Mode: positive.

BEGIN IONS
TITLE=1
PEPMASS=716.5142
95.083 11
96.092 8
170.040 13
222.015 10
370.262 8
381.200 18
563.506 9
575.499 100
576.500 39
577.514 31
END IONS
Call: Ion C39H75NO8P+, likely [M+H]+ of C39H74NO8P; structure open. This scan alone may not settle the call. It comes off at 11.0 min.

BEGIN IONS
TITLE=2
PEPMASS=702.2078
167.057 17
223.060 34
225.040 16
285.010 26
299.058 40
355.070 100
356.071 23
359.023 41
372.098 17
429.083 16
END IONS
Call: Reads as siloxane background ion. It comes off at 12.6 min.

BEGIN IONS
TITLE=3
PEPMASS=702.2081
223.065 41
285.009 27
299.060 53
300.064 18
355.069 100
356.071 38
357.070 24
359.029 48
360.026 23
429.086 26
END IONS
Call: Reads as siloxane background ion. It comes off at 12.8 min.

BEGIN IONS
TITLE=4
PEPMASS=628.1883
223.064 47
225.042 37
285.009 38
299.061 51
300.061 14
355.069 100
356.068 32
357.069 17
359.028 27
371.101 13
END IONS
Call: Reads as siloxane background ion. It comes off at 12.4 min.

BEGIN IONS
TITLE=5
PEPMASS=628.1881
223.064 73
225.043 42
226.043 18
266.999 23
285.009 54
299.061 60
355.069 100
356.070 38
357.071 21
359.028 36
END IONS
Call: Reads as siloxane background ion. It comes off at 12.4 min.

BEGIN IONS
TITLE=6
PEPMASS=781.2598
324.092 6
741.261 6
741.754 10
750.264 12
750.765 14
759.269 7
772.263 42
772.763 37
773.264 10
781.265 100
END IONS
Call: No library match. No formula scored well. It comes off at 9.4 min.

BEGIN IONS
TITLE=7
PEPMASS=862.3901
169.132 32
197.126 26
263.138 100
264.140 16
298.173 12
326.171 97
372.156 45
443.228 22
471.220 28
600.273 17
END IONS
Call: Ion C43H56N7O12+, likely [M+H]+ of C43H55N7O12; structure open. It comes off at 9.7 min.

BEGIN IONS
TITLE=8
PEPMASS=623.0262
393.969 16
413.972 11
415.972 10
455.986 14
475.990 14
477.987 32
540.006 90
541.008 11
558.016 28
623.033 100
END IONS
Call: Reads as inorganic or metal-containing ion. It comes off at 11.6 min.

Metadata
Species named by the depositors: Colostethus panamansis
Mass spectrometer: maXis
Sample metadata: setting: ventral skin; medium: R2A broth; extract: ethyl acetate
Dataset: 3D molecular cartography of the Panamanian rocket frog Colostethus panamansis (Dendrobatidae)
